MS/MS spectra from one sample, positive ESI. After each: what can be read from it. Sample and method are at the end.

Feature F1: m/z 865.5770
184.0652:58 473.5112:34 491.5747:50 510.4922:43 511.4382:45[C31H59O5+] 578.6634:30 605.6124:144 647.4598:35 652.6019:119 653.6573:30 654.6531:308 679.7104:94 680.6381:999 764.5659:32 806.5518:42 819.7181:32 821.7922:41 829.6167:113 831.5833:33 836.6230:38 847.5888:634 848.6186:92
Interpretation: Probably PI 36:1, C45H85O13P, as [M+H]+. This ion alone may not settle the call. (p = 0.83). RT = 28.1 min

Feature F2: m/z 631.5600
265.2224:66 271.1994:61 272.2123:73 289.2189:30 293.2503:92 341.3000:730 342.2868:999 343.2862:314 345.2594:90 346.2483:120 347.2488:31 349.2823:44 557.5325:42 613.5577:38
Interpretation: Ion formula probably C41H75O4+. A better scan would help confirm this. Much of the strong signal is not assigned to this ion. RT = 28.1 min

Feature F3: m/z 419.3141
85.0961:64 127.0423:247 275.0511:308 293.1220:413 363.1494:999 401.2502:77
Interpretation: Ion formula probably C26H43O4+. A better scan would help confirm this. Much of the strong signal is not assigned to this ion. RT = 28.1 min

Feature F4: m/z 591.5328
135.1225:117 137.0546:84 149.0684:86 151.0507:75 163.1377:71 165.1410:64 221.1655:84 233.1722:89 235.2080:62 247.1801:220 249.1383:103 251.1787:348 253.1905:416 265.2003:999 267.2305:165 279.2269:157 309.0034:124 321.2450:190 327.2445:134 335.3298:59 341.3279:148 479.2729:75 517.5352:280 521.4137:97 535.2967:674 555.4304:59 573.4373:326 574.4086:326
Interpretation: The ion is C38H71O4+. A better scan would help confirm this. RT = 28.2 min

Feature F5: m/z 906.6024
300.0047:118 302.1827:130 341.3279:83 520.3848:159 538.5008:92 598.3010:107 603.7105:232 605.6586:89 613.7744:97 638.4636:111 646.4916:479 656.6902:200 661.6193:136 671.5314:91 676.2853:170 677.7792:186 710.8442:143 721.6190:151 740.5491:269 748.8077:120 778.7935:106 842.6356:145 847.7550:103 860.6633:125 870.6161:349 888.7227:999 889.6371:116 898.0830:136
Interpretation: Ion formula probably C47H89NO13P+. This ion alone may not settle the call. Much of the strong signal is not assigned to this ion. RT = 28.2 min

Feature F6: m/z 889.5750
282.9404:228 283.9404:93 285.0300:45 341.2283:37 345.2821:41[C23H37O2+] 505.2794:57 583.3684:42 607.6163:124[C44H79+] 627.6031:56 628.5619:98 629.5525:999[C41H73O4+] 853.6279:52 871.5884:168 872.5432:57
Interpretation: Probably PI 38:3, C47H85O13P, as [M+H]+. (p = 0.75). RT = 28.2 min

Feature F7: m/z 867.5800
184.0519:94 385.2823:58 585.4682:42 606.6533:41 607.6015:76 627.5422:65 654.6898:64 655.6184:81 656.6008:506 681.6708:34 682.6403:202 689.4966:36 726.6113:40 728.6210:36 729.5696:143 769.5676:250 808.6890:44 831.7037:101 832.6353:47 833.6098:37 835.6375:81 838.7154:31 849.5766:999[C47H82N2O9P+ (loss of H2O)] 850.5628:126[C47H81NO10P+ (loss of NH3)] 859.2053:31
Interpretation: Ion formula probably C47H84N2O10P+. This ion alone may not settle the call. (p = 0.53). RT = 28.4 min

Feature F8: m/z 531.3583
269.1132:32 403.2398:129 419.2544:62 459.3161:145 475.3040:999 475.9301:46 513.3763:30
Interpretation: Ion formula probably C32H52O4P+. A better scan would help confirm this. Much of the strong signal is not assigned to this ion. RT = 28.5 min

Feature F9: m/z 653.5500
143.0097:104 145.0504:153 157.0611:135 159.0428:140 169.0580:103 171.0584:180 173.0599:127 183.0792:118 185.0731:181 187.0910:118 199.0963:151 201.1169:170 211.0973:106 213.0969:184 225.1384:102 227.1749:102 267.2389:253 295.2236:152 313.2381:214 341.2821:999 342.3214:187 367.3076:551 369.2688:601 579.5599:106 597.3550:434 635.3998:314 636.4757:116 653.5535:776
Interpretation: The ion is C43H73O4+. A better scan would help confirm this. Much of the strong signal is not assigned to this ion. RT = 28.5 min

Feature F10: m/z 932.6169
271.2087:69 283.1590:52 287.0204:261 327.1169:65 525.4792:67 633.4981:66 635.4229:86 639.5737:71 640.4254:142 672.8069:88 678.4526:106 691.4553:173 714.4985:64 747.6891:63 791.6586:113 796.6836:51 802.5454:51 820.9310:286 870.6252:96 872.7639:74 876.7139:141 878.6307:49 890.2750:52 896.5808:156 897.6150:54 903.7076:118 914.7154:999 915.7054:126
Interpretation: Ion formula probably C49H91NO13P+. Much of the strong signal is not assigned to this ion. RT = 28.6 min

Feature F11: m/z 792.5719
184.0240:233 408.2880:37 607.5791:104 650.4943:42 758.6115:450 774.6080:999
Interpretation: Ion formula probably C42H83NO10P+. Much of the strong signal is not assigned to this ion. RT = 28.6 min

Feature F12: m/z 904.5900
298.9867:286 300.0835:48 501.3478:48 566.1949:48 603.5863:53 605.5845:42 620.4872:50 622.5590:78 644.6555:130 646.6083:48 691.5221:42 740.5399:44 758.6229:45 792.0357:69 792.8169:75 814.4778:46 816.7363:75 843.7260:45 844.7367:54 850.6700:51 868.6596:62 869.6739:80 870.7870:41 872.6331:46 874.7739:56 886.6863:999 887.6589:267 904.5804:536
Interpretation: Ion formula probably C47H87NO13P+. A better scan would help confirm this. Much of the strong signal is not assigned to this ion. RT = 28.7 min

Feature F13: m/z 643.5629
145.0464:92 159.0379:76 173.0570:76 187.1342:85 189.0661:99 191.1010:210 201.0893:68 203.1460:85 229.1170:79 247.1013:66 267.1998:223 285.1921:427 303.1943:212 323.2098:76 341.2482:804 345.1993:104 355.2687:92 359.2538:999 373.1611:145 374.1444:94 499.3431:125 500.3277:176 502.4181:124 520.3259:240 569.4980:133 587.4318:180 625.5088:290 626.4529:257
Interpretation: Ion formula probably C42H75O4+. A better scan would help confirm this. RT = 28.7 min

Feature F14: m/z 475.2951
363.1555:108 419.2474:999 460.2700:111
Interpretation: The ion is C28H44O4P+. A better scan would help confirm this. RT = 28.7 min

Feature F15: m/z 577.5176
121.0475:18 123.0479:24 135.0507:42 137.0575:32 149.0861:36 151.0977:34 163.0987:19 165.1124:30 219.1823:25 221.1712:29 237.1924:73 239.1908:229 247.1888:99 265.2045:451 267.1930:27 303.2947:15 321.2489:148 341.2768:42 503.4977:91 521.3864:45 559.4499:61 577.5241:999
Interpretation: The ion is C37H69O4+. A better scan would help confirm this. RT = 28.8 min

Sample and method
Source: Homo sapiens
MS platform: LTQ Orbitrap Velos
Preparation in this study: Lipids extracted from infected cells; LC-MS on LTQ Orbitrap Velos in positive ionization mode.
Material: cells
Time: 60 h post-infection
Strain: 2B4
Dose: MOI 5
Method: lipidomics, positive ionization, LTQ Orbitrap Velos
Treatment: mock infection
Data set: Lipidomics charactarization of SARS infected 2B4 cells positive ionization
